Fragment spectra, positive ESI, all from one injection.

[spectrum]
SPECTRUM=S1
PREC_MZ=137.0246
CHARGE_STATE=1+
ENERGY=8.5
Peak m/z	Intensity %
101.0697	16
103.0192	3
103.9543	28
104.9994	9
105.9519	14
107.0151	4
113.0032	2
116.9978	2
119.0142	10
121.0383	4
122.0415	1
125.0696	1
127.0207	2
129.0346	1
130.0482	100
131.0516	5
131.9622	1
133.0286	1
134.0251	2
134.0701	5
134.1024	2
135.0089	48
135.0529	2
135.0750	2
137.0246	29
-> Mass differences fit H2O to 119.0142. RT = 630 s

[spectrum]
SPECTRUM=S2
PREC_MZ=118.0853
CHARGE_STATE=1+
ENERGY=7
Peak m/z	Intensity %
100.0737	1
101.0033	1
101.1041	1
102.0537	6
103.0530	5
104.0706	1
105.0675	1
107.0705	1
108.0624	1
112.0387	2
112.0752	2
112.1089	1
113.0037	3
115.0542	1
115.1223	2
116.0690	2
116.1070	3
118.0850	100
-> The ion is C5H12NO2+. RT = 630 s

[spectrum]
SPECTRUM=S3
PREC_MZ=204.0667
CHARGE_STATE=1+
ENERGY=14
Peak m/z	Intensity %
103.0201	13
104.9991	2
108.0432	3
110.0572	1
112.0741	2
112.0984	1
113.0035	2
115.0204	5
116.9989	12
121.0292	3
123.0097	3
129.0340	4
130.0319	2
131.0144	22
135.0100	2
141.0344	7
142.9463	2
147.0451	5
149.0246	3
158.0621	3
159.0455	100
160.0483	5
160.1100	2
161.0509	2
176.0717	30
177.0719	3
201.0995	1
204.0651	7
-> Mass differences fit CO to 176.0717, CH3NO to 159.0455. Tentative formulas, best first: C8H14NO3S+ (72% of fragment height). Under C8H14NO3S+: main product ions: 176.0717 C7H14NO2S+, 159.0455 C7H11O2S+, 131.0144 C5H7O2S+, 116.9989 C4H5O2S+, 115.0204 C5H7OS+, 103.0201 C4H7OS+. RT = 630 s

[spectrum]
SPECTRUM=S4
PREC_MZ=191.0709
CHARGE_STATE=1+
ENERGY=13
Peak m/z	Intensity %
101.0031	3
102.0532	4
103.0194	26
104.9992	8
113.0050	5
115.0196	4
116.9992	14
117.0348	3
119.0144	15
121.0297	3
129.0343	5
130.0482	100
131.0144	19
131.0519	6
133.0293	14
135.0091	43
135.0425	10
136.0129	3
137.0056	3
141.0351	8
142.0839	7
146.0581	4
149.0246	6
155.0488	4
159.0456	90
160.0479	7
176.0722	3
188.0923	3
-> Probably not a sample metabolite as such: iron adduct ion, FeC7H19O2+. Estimated probability 0.67. RT = 632 s

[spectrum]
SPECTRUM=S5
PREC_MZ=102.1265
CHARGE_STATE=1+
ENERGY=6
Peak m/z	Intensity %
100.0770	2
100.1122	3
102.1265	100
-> Ion formula probably C6H16N+. RT = 633 s

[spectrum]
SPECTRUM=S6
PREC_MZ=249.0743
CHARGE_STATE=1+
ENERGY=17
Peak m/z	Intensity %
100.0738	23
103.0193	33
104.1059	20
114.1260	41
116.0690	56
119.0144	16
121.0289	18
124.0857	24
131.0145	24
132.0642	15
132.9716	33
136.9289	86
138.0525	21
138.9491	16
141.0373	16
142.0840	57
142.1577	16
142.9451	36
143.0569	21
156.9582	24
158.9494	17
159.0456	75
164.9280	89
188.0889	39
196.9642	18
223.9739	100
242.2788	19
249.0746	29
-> Low-mass fragments fit 132.0642 C5H10NO3+, 124.0857 C6H10N3+, 116.0690 C5H10NO2+, 104.1059 C5H14NO+. Often a marker: 104.1059 (choline); isomers are possible. RT = 634 s

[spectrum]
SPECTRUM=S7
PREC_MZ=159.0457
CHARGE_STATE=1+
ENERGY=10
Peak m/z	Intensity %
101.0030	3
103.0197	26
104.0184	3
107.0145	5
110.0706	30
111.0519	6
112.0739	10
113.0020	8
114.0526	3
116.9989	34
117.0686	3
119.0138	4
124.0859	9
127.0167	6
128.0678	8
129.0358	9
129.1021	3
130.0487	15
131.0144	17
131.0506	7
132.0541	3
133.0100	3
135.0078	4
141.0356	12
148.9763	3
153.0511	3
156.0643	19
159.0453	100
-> Mass differences fit H2O to 141.0356, C2H4 to 131.0144, CH2O to 129.0358, C3H6 to 116.9989. RT = 636 s

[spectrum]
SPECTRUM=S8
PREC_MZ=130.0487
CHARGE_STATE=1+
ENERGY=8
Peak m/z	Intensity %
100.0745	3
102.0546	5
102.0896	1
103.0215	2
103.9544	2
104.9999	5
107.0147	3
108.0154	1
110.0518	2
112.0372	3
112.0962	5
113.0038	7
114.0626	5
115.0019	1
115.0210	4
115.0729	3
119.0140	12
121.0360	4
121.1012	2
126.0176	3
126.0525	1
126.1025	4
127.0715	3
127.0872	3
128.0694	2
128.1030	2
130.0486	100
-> Ion formula probably C5H8NO3+. RT = 636 s

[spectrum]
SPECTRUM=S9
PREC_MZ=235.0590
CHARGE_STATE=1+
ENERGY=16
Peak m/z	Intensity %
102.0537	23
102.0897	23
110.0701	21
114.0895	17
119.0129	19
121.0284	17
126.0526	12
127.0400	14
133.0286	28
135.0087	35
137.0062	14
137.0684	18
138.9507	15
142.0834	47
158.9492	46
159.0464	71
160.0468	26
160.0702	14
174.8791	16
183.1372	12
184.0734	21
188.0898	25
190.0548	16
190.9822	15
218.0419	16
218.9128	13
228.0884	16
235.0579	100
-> Low-mass fragments fit 110.0701 C5H8N3+, 102.0537 C4H8NO2+. Often a marker: 110.0701 (histidine immonium); isomers are possible. RT = 637 s

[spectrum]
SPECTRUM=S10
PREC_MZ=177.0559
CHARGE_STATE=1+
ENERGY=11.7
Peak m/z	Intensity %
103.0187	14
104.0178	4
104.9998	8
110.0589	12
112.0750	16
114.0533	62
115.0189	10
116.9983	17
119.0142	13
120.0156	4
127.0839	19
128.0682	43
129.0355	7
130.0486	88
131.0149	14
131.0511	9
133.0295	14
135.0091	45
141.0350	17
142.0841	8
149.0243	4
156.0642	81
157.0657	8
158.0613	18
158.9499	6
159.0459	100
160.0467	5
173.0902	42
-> Probably not a sample metabolite as such: iron adduct ion, FeC6H17O2+. A better scan would help confirm this. Estimated probability 0.83. RT = 637 s

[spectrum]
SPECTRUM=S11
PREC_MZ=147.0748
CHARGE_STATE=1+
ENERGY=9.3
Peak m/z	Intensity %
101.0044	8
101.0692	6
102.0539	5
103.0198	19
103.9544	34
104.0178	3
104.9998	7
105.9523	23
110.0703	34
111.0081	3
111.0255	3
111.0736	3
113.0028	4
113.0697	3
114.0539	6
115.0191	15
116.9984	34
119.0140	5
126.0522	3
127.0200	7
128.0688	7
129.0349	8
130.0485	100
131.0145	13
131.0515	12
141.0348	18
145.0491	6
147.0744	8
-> Ion formula probably C5H11N2O3+. This ion alone may not settle the call. Some main peaks are unassigned, so the spectrum may be mixed. RT = 637 s

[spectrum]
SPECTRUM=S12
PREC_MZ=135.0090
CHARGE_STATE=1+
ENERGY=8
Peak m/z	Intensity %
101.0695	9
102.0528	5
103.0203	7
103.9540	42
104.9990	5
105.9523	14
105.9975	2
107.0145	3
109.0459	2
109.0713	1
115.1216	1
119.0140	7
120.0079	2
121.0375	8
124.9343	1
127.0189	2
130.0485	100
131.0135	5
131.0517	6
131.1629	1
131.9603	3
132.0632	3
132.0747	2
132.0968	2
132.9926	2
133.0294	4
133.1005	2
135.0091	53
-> Unassigned. RT = 637 s

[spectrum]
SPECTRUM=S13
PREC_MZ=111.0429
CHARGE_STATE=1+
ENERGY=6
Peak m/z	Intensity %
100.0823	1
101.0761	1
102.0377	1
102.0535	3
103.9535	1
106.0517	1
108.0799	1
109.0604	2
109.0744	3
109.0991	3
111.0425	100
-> No annotation. RT = 638 s

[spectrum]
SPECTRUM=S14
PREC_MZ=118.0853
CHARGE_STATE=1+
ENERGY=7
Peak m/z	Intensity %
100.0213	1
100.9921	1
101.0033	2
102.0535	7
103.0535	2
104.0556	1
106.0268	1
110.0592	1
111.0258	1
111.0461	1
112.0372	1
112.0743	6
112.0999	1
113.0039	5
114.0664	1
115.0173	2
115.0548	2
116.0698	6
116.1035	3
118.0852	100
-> The ion is C5H12NO2+. RT = 640 s

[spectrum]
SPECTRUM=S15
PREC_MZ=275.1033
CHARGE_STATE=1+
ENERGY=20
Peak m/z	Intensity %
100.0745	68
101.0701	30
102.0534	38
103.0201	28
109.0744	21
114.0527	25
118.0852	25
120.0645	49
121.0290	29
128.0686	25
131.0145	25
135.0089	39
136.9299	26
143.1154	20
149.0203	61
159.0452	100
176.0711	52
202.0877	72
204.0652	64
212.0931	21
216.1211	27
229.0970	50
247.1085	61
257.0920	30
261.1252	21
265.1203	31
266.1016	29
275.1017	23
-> Mass differences fit H2O to 257.0920, CO to 247.1085, CH2O2 to 229.0970. Low-mass fragments fit 120.0645 C4H10NO3+, 118.0852 C5H12NO2+, 109.0744 C6H9N2+, 102.0534 C4H8NO2+, 101.0701 C4H9N2O+. Tentative formulas, best first: C11H19N2O4S+ (56% of fragment height). RT = 643 s

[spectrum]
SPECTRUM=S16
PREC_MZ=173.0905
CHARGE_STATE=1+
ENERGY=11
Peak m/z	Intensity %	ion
102.0555	4
104.0173	3
104.9994	4
110.0590	8	C6H8NO+
111.0358	3
112.0742	4	C6H10NO+
114.0534	64	C5H8NO2+
115.0558	6
116.0318	3
116.9977	3
119.0486	4
124.0856	3
127.0846	46	C6H11N2O+
128.0696	61	C6H10NO2+
129.0718	8
130.0374	2
135.0094	28
137.0034	4
153.0501	2
156.0633	100	C7H10NO3+
157.0647	2
157.1399	3
158.0615	11
159.0454	14
159.0891	2
160.0476	4
161.0443	2
173.0900	62	C7H13N2O3+ (precursor)
-> Ion formula probably C7H13N2O3+. The call may need more than this one scan. Estimated probability 0.59. RT = 645 s

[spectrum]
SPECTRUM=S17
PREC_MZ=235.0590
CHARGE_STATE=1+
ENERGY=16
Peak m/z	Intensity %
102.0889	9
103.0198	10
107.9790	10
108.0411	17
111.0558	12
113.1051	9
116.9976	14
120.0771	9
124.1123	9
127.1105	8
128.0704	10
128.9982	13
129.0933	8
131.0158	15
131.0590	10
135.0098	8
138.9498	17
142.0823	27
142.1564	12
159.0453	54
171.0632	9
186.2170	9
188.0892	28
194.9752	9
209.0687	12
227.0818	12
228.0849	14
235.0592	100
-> Low-mass fragments fit 131.0590 C8H7N2+, 128.0704 C6H10NO2+. RT = 645 s

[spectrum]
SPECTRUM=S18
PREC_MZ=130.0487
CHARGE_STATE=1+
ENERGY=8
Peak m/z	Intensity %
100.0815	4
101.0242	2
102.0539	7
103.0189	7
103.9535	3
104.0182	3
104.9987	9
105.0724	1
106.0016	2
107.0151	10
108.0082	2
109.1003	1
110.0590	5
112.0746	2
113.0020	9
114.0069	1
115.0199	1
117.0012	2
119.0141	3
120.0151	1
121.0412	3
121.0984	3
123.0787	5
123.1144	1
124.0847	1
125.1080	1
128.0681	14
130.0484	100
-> Ion formula probably C5H8NO3+. A better scan would help confirm this. RT = 645 s

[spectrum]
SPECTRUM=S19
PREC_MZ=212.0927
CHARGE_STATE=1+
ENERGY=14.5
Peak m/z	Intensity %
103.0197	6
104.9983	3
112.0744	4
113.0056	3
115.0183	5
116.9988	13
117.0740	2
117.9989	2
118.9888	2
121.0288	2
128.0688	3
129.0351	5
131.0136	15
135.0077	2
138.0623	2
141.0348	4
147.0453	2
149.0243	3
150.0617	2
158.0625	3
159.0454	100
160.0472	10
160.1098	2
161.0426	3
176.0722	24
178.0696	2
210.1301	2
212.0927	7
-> Mass differences fit 2 H2O to 176.0722. Tentative formulas, best first: C7H18NO4S+ (58% of fragment height). RT = 645 s

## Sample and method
Organism or sample type: Homo sapiens
Instrument: Agilent 6550 QTOF
Clinical group: unexplained infertility
Method: HILIC positive mode
Material: follicular fluid
Run details: sample source: Follicular fluid; fertility status: UI
Data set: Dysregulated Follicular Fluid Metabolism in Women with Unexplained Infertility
